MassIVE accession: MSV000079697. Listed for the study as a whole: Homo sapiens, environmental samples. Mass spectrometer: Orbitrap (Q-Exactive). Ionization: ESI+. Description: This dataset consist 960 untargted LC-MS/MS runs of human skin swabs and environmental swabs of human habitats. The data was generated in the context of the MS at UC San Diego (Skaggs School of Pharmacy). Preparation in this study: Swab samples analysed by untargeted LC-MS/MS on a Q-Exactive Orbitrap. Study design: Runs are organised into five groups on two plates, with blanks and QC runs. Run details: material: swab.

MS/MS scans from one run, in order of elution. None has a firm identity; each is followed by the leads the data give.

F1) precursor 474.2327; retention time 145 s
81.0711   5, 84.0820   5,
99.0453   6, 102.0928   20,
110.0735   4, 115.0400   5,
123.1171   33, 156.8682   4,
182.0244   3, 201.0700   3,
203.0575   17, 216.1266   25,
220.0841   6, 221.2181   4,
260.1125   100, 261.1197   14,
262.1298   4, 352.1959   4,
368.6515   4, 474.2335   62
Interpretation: Assigned ions: 260.1125 C11H18NO6+, 123.1171 C9H15+. Best ion formula, uncertain: C22H36NO10+. Estimated probability 0.70.

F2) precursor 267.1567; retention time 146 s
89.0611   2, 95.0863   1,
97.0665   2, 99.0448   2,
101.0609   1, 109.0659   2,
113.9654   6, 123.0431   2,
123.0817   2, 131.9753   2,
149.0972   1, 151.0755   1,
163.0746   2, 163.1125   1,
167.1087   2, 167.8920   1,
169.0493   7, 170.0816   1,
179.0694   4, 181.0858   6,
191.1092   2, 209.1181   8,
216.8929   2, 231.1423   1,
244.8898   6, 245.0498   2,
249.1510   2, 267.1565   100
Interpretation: Ion formula C13H24NaO4+; adduct and structure open. Another ion of the same compound would help confirm this.

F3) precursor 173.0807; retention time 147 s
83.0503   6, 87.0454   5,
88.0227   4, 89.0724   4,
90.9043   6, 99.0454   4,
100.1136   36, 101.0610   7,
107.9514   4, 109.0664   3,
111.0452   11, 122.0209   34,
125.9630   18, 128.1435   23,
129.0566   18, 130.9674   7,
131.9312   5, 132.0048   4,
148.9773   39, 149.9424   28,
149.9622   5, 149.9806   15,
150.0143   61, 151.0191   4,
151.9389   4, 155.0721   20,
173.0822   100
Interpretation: Ion formula C8H13O4+; adduct and structure open. This scan alone may not settle the call. Some main peaks are unassigned, so the spectrum may be mixed.

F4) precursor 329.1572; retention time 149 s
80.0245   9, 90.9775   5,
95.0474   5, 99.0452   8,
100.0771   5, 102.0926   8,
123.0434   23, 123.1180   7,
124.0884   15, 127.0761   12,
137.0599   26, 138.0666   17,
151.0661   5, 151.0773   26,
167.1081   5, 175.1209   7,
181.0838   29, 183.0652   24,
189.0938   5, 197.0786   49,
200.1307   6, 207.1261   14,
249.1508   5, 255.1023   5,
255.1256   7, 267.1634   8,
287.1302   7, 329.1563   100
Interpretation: C14H26NaO7+; most likely C14H26O7 as [M+Na]+. No structure assigned. This scan alone may not settle the call. Estimated probability 0.77.

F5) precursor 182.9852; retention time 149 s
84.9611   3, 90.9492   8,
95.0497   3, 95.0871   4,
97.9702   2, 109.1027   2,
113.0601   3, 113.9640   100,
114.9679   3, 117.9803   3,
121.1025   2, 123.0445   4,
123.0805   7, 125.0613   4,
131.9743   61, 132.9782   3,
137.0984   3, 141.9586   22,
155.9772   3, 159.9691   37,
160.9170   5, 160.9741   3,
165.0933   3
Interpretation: Likely iron adduct ion: FeC5H7N2O2+. This scan alone may not settle the call. Estimated probability 0.92.

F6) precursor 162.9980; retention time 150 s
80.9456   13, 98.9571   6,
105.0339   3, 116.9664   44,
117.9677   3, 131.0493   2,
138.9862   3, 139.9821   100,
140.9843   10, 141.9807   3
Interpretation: Reads as inorganic or metal-containing ion. Estimated probability 0.80.

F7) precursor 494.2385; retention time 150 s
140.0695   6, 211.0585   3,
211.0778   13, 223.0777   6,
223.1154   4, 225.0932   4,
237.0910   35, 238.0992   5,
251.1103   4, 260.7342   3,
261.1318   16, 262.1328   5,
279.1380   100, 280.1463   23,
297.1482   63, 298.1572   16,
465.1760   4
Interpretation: C25H36NO9+; most likely C25H32O9 as [M+NH4]+. No structure assigned.

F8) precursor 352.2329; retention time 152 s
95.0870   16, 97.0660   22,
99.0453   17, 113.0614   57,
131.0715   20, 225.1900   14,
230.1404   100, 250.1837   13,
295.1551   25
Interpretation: Ion formula C16H34NO7+; adduct and structure open. This scan alone may not settle the call.
